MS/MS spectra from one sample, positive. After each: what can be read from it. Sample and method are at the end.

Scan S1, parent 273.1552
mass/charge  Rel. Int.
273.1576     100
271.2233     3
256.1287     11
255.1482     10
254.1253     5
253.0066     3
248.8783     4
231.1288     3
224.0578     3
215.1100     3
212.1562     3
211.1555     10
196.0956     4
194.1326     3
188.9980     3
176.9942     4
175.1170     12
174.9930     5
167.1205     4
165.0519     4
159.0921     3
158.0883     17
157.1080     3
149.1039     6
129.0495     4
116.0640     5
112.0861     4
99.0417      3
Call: Tentative composition C11H21N4O4+. RT = 0.4 min

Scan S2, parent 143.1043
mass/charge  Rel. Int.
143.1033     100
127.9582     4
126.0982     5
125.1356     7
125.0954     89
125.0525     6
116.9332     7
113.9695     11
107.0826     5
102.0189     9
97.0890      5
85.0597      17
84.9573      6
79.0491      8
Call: Tentative composition C6H16NaO2+. Another ion of the same compound would help confirm this. RT = 1.4 min

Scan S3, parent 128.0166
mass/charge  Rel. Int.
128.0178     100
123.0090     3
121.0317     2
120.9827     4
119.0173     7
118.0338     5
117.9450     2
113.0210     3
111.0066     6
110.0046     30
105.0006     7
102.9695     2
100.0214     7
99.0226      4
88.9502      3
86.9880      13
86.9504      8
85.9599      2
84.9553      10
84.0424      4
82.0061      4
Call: Neutral losses: H2O to 110.0046, CO to 100.0214. No confident formula. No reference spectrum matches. RT = 0.2 min

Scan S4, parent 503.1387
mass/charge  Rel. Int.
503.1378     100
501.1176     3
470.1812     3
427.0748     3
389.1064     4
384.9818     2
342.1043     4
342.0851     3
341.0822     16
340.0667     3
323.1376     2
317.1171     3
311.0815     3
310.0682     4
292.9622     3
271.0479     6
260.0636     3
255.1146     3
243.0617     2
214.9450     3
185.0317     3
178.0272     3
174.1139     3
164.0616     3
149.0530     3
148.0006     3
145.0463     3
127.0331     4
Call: Neutral losses: C6H10O5 to 341.0822. No confident formula. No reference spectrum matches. RT = 0.5 min

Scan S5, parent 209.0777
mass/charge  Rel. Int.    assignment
209.0783     100          C9H14NaO4+ precursor
193.1294     7
185.0461     5
179.9986     4
173.1320     5
149.0587     29           C9H9O2+ (H5NaO2 lost)
115.0642     4
105.0346     12           C7H5O+ (C2H9NaO3 lost)
Call: Tentative composition C9H14NaO4+. This scan alone may not settle the call. RT = 1.2 min

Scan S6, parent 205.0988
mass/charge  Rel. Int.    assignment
189.0753     13
188.0717     100          C11H10NO2+ (NH3 lost)
188.0332     10
184.0468     8
179.0012     11
176.9960     5
170.0575     12           C11H8NO+ (H2O + NH3 lost)
163.0190     5
159.0861     6
156.1118     5
151.0798     8
146.1317     11
146.0573     34
144.0791     11           C10H10N+ (CH3NO2 lost)
135.9450     7
133.0778     6
118.0567     7
Call: Likely Tryptophan, NC(Cc1c[nH]c2ccccc12)C(=O)O (C11H12N2O2, [M+H]+). Class: Indoles and derivatives. This scan alone may not settle the call. RT = 1.4 min.
Structure candidates for C11H12N2O2 [M+H]+, most likely first: Tryptophan, NC(Cc1c[nH]c2ccccc12)C(=O)O (0.86); other (0.14)

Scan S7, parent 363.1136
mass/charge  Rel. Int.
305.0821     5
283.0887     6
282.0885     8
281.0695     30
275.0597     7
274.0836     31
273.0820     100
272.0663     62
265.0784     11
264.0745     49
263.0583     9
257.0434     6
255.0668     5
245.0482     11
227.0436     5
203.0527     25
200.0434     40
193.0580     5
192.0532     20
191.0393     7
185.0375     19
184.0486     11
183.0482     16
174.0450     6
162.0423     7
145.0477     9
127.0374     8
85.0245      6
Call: Neutral losses: C6H12O6 to 183.0482. Candidate ion formulas, none certain: C16H19N4O4S+ (score 0.14, explains 100%). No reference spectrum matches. RT = 0.2 min

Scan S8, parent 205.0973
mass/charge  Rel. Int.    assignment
189.0711     5
188.0697     100          C11H10NO2+ (NH3 lost)
188.0004     7
175.9707     5
173.0405     4
160.0928     7
146.0574     17
130.0634     3
125.0009     3
105.0293     5
99.9846      4
Call: Likely Tryptophan, NC(Cc1c[nH]c2ccccc12)C(=O)O (C11H12N2O2, [M+H]+). This scan alone may not settle the call. RT = 1.3 min.
Structure candidates for C11H12N2O2 [M+H]+, most likely first: Tryptophan, NC(Cc1c[nH]c2ccccc12)C(=O)O (0.72); other (0.28)

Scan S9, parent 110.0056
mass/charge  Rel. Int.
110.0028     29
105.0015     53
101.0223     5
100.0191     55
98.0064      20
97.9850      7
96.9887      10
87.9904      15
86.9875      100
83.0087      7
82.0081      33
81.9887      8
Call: Composition C5H4NS+; not identified further. Another ion of the same compound would help confirm this. Much of the strong signal is not assigned to this ion. RT = 0.2 min

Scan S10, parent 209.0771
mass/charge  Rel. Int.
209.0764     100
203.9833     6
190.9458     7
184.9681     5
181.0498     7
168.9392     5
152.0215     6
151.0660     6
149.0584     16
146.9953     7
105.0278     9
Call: Tentative composition C9H14NaO4+. This scan alone may not settle the call. RT = 1.1 min

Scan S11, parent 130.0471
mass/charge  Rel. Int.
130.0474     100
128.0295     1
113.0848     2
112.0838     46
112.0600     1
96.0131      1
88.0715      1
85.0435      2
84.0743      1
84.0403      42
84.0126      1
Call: Composition C3H9NNaO3+; not identified further. This scan alone may not settle the call. RT = 0.3 min

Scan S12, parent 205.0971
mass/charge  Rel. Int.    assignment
197.0025     3
195.0474     6
189.0683     6
188.9919     5
188.0695     100          C11H10NO2+ (NH3 lost)
178.9912     3
171.0951     3
169.9521     3
161.0316     3
159.0930     5
147.0507     5
146.0580     16           C9H8NO+ (C2H5NO lost)
144.0645     4
120.9528     3
118.0640     5            C8H8N+ (C3H5NO2 lost)
115.0267     4
105.0298     4
Call: Likely Tryptophan, NC(Cc1c[nH]c2ccccc12)C(=O)O (C11H12N2O2, [M+H]+). This scan alone may not settle the call. RT = 1.3 min.
Structure candidates for C11H12N2O2 [M+H]+, most likely first: Tryptophan, NC(Cc1c[nH]c2ccccc12)C(=O)O (0.72); other (0.28)

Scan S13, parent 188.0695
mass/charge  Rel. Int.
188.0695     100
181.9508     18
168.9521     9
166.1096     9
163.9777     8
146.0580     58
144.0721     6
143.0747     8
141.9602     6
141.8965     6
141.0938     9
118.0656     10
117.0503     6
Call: Tentative composition C11H10NO2+. RT = 1.3 min

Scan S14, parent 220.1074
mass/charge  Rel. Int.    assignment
220.1086     28           C11H14N3O2+ precursor
213.9742     5
211.0690     6
209.0243     4
201.0043     3
188.9824     4
179.0281     5
176.1173     100          C10H14N3+ (CO2 lost)
175.0358     3
174.9815     3
174.1009     4
164.9904     4
156.0527     5
141.0548     5
139.0704     6
121.0503     7
95.0563      16
94.0629      17
82.0595      8
Call: Tentative composition C11H14N3O2+. This spectrum alone may not be enough to confirm it. RT = 0.7 min

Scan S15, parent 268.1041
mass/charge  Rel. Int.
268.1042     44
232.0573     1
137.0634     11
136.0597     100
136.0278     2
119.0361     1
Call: Likely Adenosine, Nc1ncnc2c1ncn2C1OC(CO)C(O)C1O (C10H13N5O4, [M+H]+). RT = 0.4 min.
Structure candidates for C10H13N5O4 [M+H]+, most likely first: Adenosine, Nc1ncnc2c1ncn2C1OC(CO)C(O)C1O (0.75); other (0.25)

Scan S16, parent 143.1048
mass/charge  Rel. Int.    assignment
143.1049     100          C6H16NaO2+ precursor
132.9539     4
131.9703     5
125.0921     71           C6H14NaO+ (H2O lost)
120.0236     4
113.9592     9
107.0828     16
106.8929     5
97.0941      7
86.0629      4
85.0612      50
83.0798      5
Call: Tentative composition C6H16NaO2+. Another ion of the same compound would help confirm this. RT = 1.5 min

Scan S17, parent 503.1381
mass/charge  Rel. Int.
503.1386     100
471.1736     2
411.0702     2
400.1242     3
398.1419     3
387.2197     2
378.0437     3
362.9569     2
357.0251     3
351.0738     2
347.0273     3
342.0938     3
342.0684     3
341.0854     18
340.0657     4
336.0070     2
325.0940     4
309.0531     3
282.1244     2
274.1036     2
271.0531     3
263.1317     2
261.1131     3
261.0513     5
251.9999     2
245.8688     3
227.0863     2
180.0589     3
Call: Neutral losses: C6H10O5 to 341.0854. No confident formula. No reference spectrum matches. RT = 0.5 min

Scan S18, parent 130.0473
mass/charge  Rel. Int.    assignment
130.0473     100          C3H9NNaO3+ precursor
127.0208     2
113.0159     2
112.0836     16
111.0779     2
101.0175     2
99.0730      2
86.0931      2
85.0475      4
84.0407      41           C2H7NNaO+ (CH2O2 lost)
83.0473      2
82.0084      2
Call: Composition C3H9NNaO3+; not identified further. This scan alone may not settle the call. RT = 0.4 min

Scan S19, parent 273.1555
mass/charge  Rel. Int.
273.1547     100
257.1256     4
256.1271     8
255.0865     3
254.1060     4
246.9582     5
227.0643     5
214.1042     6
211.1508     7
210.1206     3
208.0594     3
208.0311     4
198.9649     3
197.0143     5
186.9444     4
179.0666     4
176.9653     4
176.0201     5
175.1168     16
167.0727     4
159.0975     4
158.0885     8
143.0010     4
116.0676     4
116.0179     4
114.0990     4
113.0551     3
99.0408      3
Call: Tentative composition C11H21N4O4+. Another ion of the same compound would help confirm this. RT = 0.4 min

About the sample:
Organism or sample type: Homo sapiens
Instrument: maXis
Material: skin
Clinical group: healthy
Project: DrugMetabolism
Repository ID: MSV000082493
